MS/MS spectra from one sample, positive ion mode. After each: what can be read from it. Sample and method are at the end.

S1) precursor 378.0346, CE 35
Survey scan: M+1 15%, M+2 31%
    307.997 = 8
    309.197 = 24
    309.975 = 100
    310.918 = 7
Reads as inorganic or metal-containing ion. This scan alone may not settle the call. Observed at 2010 s.

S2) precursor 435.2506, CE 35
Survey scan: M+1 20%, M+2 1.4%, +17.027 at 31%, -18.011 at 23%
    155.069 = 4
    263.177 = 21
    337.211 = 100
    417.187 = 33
A weak lead: LPA 18:2, C21H39O7P, [M+H]+. This scan alone may not settle the call. Observed at 2029 s.
Peak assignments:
  m/z 263.177 C13H28O3P+
  m/z 337.211 C16H34O5P+

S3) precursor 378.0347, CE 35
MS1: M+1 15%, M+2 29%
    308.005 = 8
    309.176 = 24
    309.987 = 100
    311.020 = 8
Reads as inorganic or metal-containing ion. This scan alone may not settle the call. Observed at 1993 s.

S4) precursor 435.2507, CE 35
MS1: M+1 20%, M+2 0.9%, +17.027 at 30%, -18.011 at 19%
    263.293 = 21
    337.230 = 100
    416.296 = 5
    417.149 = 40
Probably LPA 18:2, C21H39O7P, as [M+H]+. Observed at 2028 s.

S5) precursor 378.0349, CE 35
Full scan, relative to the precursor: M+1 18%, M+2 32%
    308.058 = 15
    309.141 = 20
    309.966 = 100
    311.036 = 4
Reads as inorganic or metal-containing ion. This scan alone may not settle the call. Observed at 2008 s.

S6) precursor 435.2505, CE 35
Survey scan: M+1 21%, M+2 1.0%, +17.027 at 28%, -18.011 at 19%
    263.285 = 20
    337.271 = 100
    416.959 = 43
A weak lead: LPA 18:2, C21H39O7P, [M+H]+. This scan alone may not settle the call. Observed at 2031 s.
Peak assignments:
  m/z 337.271 C21H37O3+

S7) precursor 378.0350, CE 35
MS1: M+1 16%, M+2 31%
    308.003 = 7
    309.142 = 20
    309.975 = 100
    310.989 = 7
Reads as inorganic or metal-containing ion. Observed at 2029 s.

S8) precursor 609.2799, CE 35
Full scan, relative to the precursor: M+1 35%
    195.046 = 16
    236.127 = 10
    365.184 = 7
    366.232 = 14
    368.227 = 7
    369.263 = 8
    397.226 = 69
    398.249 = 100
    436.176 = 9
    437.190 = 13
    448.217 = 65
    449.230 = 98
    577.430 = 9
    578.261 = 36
Tentatively Reserpine, COC(=O)C1C2CC3c4[nH]c5cc(OC)ccc5c4CCN3CC2CC(OC(=O)c2cc(OC)c(OC)c(OC)c2)C1OC (C33H40N2O9, [M+H]+). This scan alone may not settle the call. Observed at 1992 s.
Peak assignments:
  m/z 236.127 C13H18NO3+
  m/z 397.226 C27H29N2O+
  m/z 398.249 C28H32NO+
  m/z 436.176 C25H26NO6+
  m/z 437.190 C21H29N2O8+
Candidates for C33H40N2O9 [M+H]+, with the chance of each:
  Reserpine, COC(=O)C1C2CC3c4[nH]c5cc(OC)ccc5c4CCN3CC2CC(OC(=O)c2cc(OC)c(OC)c(OC)c2)C1OC: 0.58
  Methoserpidine, COC(=O)C1C2CC3c4[nH]c5ccc(OC)cc5c4CCN3CC2CC(OC(=O)c2cc(OC)c(OC)c(OC)c2)C1OC: 0.07
  other: 0.35

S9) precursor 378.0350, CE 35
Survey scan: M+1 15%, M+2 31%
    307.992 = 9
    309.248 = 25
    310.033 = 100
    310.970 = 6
Reads as inorganic or metal-containing ion. This scan alone may not settle the call. Observed at 2026 s.

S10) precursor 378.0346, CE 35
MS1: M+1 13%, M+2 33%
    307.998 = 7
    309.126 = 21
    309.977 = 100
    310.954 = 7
Reads as inorganic or metal-containing ion. This scan alone may not settle the call. Observed at 2016 s.

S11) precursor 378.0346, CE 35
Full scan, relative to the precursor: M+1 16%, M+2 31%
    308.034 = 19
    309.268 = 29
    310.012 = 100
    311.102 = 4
Reads as inorganic or metal-containing ion. This scan alone may not settle the call. Observed at 2002 s.

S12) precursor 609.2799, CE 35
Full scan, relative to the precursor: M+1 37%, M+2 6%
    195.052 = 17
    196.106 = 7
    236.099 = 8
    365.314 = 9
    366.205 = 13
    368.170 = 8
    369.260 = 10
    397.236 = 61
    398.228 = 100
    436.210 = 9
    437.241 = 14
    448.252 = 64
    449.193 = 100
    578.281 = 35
Tentatively Reserpine, COC(=O)C1C2CC3c4[nH]c5cc(OC)ccc5c4CCN3CC2CC(OC(=O)c2cc(OC)c(OC)c(OC)c2)C1OC (C33H40N2O9, [M+H]+). This scan alone may not settle the call. Observed at 1990 s.
Peak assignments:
  m/z 195.052 C6H11O7+
  m/z 366.205 C23H28NO3+
  m/z 368.170 C18H26NO7+
  m/z 436.210 C26H30NO5+
  m/z 437.241 C26H33N2O4+
Candidates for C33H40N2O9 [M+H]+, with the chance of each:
  Reserpine, COC(=O)C1C2CC3c4[nH]c5cc(OC)ccc5c4CCN3CC2CC(OC(=O)c2cc(OC)c(OC)c(OC)c2)C1OC: 0.58
  Methoserpidine, COC(=O)C1C2CC3c4[nH]c5ccc(OC)cc5c4CCN3CC2CC(OC(=O)c2cc(OC)c(OC)c(OC)c2)C1OC: 0.07
  other: 0.35

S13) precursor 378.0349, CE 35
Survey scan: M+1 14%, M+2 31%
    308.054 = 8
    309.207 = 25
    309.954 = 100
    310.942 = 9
Reads as inorganic or metal-containing ion. Observed at 2025 s.

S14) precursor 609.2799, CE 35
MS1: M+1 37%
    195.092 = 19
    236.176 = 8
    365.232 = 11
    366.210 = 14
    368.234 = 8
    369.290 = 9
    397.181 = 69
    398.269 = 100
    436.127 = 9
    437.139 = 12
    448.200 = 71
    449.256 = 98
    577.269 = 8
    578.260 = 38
Tentatively Reserpine, COC(=O)C1C2CC3c4[nH]c5cc(OC)ccc5c4CCN3CC2CC(OC(=O)c2cc(OC)c(OC)c(OC)c2)C1OC (C33H40N2O9, [M+H]+). This scan alone may not settle the call. Observed at 1994 s.
Peak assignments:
  m/z 195.092 C13H11N2+
  m/z 365.232 C21H33O5+
  m/z 366.210 C16H32NO8+
  m/z 397.181 C27H25O3+
  m/z 398.269 C25H36NO3+
  m/z 437.139 C23H21N2O7+
Candidates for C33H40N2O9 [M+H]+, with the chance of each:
  Reserpine, COC(=O)C1C2CC3c4[nH]c5cc(OC)ccc5c4CCN3CC2CC(OC(=O)c2cc(OC)c(OC)c(OC)c2)C1OC: 0.58
  Methoserpidine, COC(=O)C1C2CC3c4[nH]c5ccc(OC)cc5c4CCN3CC2CC(OC(=O)c2cc(OC)c(OC)c(OC)c2)C1OC: 0.07
  other: 0.35

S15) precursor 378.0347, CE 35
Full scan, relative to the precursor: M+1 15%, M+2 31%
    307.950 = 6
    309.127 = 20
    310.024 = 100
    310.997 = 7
Reads as inorganic or metal-containing ion. This scan alone may not settle the call. Observed at 1999 s.

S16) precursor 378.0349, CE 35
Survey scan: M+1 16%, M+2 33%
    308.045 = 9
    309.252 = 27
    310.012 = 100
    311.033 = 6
Reads as inorganic or metal-containing ion. This scan alone may not settle the call. Observed at 2006 s.

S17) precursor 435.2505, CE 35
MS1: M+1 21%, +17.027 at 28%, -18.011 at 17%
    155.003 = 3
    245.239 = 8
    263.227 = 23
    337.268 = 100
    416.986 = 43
Tentative composition C21H40O7P+. This scan alone may not settle the call. Much of the strong signal is not assigned to this ion. Observed at 2033 s.

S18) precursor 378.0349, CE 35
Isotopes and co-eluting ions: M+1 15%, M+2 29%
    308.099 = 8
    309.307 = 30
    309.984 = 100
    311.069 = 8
Reads as inorganic or metal-containing ion. This scan alone may not settle the call. Observed at 2023 s.

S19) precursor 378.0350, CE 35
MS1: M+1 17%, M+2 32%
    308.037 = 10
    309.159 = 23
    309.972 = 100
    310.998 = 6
Reads as inorganic or metal-containing ion. This scan alone may not settle the call. Observed at 2021 s.

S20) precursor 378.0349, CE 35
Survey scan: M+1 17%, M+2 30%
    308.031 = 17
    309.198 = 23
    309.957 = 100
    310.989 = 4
Reads as inorganic or metal-containing ion. This scan alone may not settle the call. Observed at 2030 s.

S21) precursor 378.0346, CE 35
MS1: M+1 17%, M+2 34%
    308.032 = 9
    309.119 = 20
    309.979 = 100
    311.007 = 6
Reads as inorganic or metal-containing ion. This scan alone may not settle the call. Observed at 2012 s.

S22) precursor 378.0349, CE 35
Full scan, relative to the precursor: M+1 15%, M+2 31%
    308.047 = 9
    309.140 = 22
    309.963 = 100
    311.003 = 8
Reads as inorganic or metal-containing ion. This scan alone may not settle the call. Observed at 2032 s.

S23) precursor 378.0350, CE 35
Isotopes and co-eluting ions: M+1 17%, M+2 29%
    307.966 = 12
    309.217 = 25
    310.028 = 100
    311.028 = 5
Reads as inorganic or metal-containing ion. This scan alone may not settle the call. Observed at 1997 s.

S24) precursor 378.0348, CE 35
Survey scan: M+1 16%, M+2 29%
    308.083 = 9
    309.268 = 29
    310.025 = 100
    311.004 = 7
Reads as inorganic or metal-containing ion. This scan alone may not settle the call. Observed at 2019 s.

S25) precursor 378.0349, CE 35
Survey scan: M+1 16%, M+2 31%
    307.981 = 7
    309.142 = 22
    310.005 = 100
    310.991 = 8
Reads as inorganic or metal-containing ion. This scan alone may not settle the call. Observed at 2013 s.

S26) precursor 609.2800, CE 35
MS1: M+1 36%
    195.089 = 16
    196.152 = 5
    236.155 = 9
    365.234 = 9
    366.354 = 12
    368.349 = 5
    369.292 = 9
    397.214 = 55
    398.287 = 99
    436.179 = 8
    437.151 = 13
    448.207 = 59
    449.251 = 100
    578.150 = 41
Tentative composition C33H41N2O9+. This scan alone may not settle the call. Observed at 1996 s.
Peak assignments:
  m/z 365.234 C21H33O5+
  m/z 398.287 C29H36N+
  m/z 436.179 C25H26NO6+
  m/z 437.151 C20H25N2O9+

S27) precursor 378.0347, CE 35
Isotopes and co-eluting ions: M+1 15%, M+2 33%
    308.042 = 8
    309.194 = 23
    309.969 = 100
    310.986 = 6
Reads as inorganic or metal-containing ion. This scan alone may not settle the call. Observed at 2001 s.

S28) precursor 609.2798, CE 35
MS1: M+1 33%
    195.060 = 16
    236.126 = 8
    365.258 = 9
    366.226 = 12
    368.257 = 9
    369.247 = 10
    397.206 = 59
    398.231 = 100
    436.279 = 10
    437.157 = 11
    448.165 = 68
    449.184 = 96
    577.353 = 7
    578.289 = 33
Tentatively Reserpine, COC(=O)C1C2CC3c4[nH]c5cc(OC)ccc5c4CCN3CC2CC(OC(=O)c2cc(OC)c(OC)c(OC)c2)C1OC (C33H40N2O9, [M+H]+). Observed at 2011 s.
Peak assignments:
  m/z 195.060 C5H11N2O6+
  m/z 236.126 C13H18NO3+
  m/z 365.258 C24H33N2O+
  m/z 366.226 C20H32NO5+
  m/z 368.257 C24H34NO2+
  m/z 398.231 C24H32NO4+
Candidates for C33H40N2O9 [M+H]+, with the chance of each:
  Reserpine, COC(=O)C1C2CC3c4[nH]c5cc(OC)ccc5c4CCN3CC2CC(OC(=O)c2cc(OC)c(OC)c(OC)c2)C1OC: 0.56
  other: 0.44

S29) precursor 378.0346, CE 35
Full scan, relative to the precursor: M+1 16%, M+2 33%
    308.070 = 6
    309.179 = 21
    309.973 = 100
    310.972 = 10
Reads as inorganic or metal-containing ion. Observed at 1991 s.

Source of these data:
Listed for the study as a whole: Jatropha curcas, blank sample
Acquired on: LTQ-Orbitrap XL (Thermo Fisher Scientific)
Sample: isolate: KDRI2022_SE15_JC0003; dev stage: stage 3; tissue: fruit; organism: Jatropha curcas
Study: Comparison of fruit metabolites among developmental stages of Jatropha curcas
